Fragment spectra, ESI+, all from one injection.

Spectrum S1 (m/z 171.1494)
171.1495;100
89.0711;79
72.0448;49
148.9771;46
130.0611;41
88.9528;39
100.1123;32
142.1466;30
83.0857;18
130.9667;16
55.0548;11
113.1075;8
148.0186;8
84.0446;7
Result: Likely 3-Cyclohexyl-1,1-dimethylurea, CN(C)C(=O)NC1CCCCC1 (C9H18N2O, [M+H]+). (p = 0.71). RT = 3.8 min.
Structure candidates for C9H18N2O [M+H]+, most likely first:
0.71 3-Cyclohexyl-1,1-dimethylurea, CN(C)C(=O)NC1CCCCC1
0.29 other
Fragment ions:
55.0548: C4H7+
72.0448: C3H6NO+ (C6H13N lost)
83.0857: C6H11+ from *C1CCCCC1
84.0446: C4H6NO+ (C5H13N lost)
89.0711: C3H9N2O+ (C6H10 lost)
100.1123: C6H14N+ from *NC1CCCCC1
113.1075: C6H13N2+ (C3H6O lost)
171.1495: precursor

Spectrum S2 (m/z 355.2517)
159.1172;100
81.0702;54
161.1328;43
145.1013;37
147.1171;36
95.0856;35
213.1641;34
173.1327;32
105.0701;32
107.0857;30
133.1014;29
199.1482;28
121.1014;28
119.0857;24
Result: Small ions: 161.1328 C12H17+, 147.1171 C11H15+, 145.1013 C11H13+, 133.1014 C10H13+, 121.1014 C9H13+, 119.0857 C9H11+, 107.0857 C8H11+, 105.0701 C8H9+, 95.0856 C7H11+, 81.0702 C6H9+. Formula candidates: C19H36N2O2P+ (96% of fragment height). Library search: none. RT = 3.9 min

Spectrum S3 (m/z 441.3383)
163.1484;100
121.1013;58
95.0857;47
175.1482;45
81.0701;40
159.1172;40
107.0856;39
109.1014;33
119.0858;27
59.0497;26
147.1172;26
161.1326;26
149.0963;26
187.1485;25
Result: Ion formula probably C29H45O3+. This scan alone may not settle the call. (p = 0.58). RT = 4.0 min.
Fragment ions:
59.0497: C3H7O+
81.0701: C6H9+
95.0857: C7H11+
107.0856: C8H11+
109.1014: C8H13+
119.0858: C9H11+
121.1013: C9H13+
147.1172: C11H15+
149.0963: C10H13O+
159.1172: C12H15+
161.1326: C12H17+
163.1484: C12H19+
175.1482: C13H19+
187.1485: C14H19+

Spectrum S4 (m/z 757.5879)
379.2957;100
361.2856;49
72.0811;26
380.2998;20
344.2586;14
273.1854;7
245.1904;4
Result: Ion formula probably C44H77N4O6+. (p = 0.70). RT = 3.9 min.
Fragment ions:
72.0811: C4H10N+
245.1904: C17H25O+
273.1854: C18H25O2+
344.2586: C22H34NO2+
361.2856: C22H37N2O2+
379.2957: C22H39N2O3+

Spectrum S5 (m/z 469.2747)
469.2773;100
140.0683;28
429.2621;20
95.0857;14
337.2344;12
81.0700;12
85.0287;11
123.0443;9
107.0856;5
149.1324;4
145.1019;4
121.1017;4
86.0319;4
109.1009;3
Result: Losses from the precursor: C5H8O4 to 337.2344. Small ions: 149.1324 C11H17+, 145.1019 C11H13+, 121.1017 C9H13+, 109.1009 C8H13+, 107.0856 C8H11+, 95.0857 C7H11+, 85.0287 C4H5O2+, 81.0700 C6H9+. No formula scored well. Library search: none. RT = 4.1 min

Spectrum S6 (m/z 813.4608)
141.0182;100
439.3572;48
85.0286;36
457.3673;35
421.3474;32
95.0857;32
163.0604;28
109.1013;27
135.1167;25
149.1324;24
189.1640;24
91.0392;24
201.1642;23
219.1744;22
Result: Tentatively Kudzusaponin SA1, CC1(C)CC2C3=CCC4C5(C)CCC(OC6OC(C(=O)O)C(O)C(O)C6OC6OC(CO)C(O)C(O)C6O)C(C)(CO)C5CCC4(C)C3(C)CCC2(C)C(O)C1O or a related isomer (C42H68O15, [M+H]+). (p = 0.52). RT = 3.9 min.
Structure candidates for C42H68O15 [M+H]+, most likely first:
0.09 Kudzusaponin SA1, CC1(C)CC2C3=CCC4C5(C)CCC(OC6OC(C(=O)O)C(O)C(O)C6OC6OC(CO)C(O)C(O)C6O)C(C)(CO)C5CCC4(C)C3(C)CCC2(C)C(O)C1O
0.05 CC1(CO)CCC2(CO)C(O)CC3(C)C(=CCC4C5(C)CCC(OC6OC(C(=O)O)C(O)C(OC7OC(CO)C(O)C(O)C7O)C6O)C(C)(C)C5CCC43C)C2C1
0.86 other
Fragment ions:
85.0286: C4H5O2+
91.0392: C3H7O3+
95.0857: C7H11+
109.1013: C8H13+
135.1167: C10H15+
141.0182: C6H5O4+
149.1324: C11H17+
163.0604: C6H11O5+
189.1640: C14H21+
201.1642: C15H21+
219.1744: C15H23O+
421.3474: C30H45O+
439.3572: C30H47O2+
457.3673: C30H49O3+

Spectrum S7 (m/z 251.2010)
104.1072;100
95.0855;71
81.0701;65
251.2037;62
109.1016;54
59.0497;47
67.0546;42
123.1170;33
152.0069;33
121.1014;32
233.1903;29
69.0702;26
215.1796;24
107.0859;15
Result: The ion is C16H27O2+. (p = 1.00). RT = 4.1 min.
Fragment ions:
59.0497: C3H7O+
67.0546: C5H7+
69.0702: C5H9+
81.0701: C6H9+
95.0855: C7H11+
107.0859: C8H11+
109.1016: C8H13+
121.1014: C9H13+
123.1170: C9H15+
215.1796: C16H23+ (2 H2O lost)
233.1903: C16H25O+ (H2O lost)
251.2037: precursor

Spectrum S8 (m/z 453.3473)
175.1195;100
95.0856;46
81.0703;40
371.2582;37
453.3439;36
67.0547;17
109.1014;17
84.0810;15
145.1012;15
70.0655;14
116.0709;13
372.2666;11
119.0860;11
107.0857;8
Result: Small ions: 145.1012 C11H13+, 119.0860 C9H11+, 116.0709 C5H10NO2+, 109.1014 C8H13+, 107.0857 C8H11+, 95.0856 C7H11+, 84.0810 C5H10N+, 81.0703 C6H9+, 70.0655 C4H8N+, 67.0547 C5H7+. Commonly read as 84.0810 (lysine or pipecolate immonium), though other structures fit. No formula scored well. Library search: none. RT = 3.8 min

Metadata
Sample origin: Mus musculus
Mass spectrometer: QExactive
Study design: Male DBA/2J mice were treated chronically with paroxetine, an SSRI antidepressant, or vehicle for two weeks. Fecal pellets were collected after 1 and 2 weeks to test how the drug changes the fecal metabolome, especially bile acids.
Preparation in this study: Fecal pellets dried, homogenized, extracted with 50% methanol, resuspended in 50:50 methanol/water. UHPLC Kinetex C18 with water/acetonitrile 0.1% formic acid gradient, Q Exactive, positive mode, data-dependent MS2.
Sample metadata: material: feces; time: 2 weeks; strain: DBA/2J
Dataset: Mouse Paroxetine administration
